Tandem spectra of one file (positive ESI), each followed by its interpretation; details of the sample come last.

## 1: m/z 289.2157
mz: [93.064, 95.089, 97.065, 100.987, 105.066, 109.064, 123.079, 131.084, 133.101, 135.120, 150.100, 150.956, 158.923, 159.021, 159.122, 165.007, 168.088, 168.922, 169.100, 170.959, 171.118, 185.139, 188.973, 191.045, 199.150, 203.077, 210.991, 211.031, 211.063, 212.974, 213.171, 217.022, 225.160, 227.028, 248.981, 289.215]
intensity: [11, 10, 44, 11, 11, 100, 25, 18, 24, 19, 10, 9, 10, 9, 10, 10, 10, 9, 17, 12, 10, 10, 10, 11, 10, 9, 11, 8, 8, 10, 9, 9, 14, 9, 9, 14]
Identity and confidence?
Composition C19H29O2+; not identified further. Eluted at 314 s.

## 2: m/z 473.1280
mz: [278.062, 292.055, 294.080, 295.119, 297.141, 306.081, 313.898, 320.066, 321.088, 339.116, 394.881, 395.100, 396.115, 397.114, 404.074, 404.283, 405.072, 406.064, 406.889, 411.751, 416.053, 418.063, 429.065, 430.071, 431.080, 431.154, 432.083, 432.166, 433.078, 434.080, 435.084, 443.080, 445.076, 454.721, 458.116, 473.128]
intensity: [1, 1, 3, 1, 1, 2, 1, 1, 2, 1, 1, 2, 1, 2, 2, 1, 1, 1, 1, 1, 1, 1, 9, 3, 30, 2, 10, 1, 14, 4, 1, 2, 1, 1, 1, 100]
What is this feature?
[M+H]+ of C27H22Cl2N4; best candidate, uncertain: Clofazimine, CC(C)N=c1cc2n(-c3ccc(Cl)cc3)c3ccccc3nc-2cc1Nc1ccc(Cl)cc1. Likely class: Diazanaphthalenes. Eluted at 363 s.
Chance of each structure for C27H22Cl2N4 [M+H]+: Clofazimine, CC(C)N=c1cc2n(-c3ccc(Cl)cc3)c3ccccc3nc-2cc1Nc1ccc(Cl)cc1, p=58%; N,5-bis(4-chlorophenyl)-3-propyliminophenazin-2-amine, CCCN=c1cc2n(-c3ccc(Cl)cc3)c3ccccc3nc-2cc1Nc1ccc(Cl)cc1, p=33%; other, p=9%
Fragment ions: 306.081 C17H18Cl2N+; 321.088 C18H14ClN4+; 429.065 C24H15Cl2N4+ (loss of C3H8); 430.071 C24H16Cl2N4+•; 431.080 C24H17Cl2N4+ (loss of C3H6); 443.080 C25H17Cl2N4+ (loss of C2H6); 473.128 C27H23Cl2N4+ precursor

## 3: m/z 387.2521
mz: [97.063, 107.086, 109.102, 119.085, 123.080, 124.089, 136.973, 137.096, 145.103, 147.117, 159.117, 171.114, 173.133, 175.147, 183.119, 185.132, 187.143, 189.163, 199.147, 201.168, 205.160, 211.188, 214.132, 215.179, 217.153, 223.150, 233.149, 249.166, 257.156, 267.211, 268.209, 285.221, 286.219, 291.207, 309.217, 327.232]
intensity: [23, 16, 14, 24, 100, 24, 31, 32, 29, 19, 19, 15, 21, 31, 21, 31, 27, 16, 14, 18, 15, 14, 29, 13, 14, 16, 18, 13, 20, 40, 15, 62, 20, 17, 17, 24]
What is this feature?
C24H35O4+; most likely C24H34O4 as [M+H]+. No structure assigned. Likely class: Steroids and steroid derivatives. Eluted at 383 s.
Chance of each structure for C24H34O4 [M+H]+: Medroxyprogesterone acetate, CC(=O)OC1(C(C)=O)CCC2C3CC(C)=C4CC(=O)CCC4(C)C3CCC21C, p=37%; CC(=O)OC1(C(C)=O)CCC2C3CCC4=C(C)C(=O)CCC4(C)C3CCC21C, p=13%; CC(=O)OC1(C(C)=O)CCC2C3CC(C)C4=CC(=O)CC(C)C4C3CCC21C, p=9%; other, p=41%
Fragment ions: 107.086 C8H11+; 109.102 C8H13+; 119.085 C9H11+; 123.080 C8H11O+; 137.096 C9H13O+; 147.117 C11H15+; 159.117 C12H15+; 173.133 C13H17+; 175.147 C13H19+; 185.132 C14H17+; 189.163 C14H21+; 199.147 C15H19+; 205.160 C14H21O+; 215.179 C16H23+; 267.211 C20H27+; 285.221 C20H29O+; 327.232 C22H31O2+ (loss of C2H4O2)

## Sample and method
Acquired on: maXis
Preparation in this study: 137 standards mixed equimolar at 10 uM, diluted 1:10 to 100 pM, injected in triplicate with washes; Bruker maXis, positive mode.
Method: maXis, positive mode
Dose: 100nM
Run type: standard
Material: 137 standards mixture
Title: 137 Standards maXis No Background Positive
MassIVE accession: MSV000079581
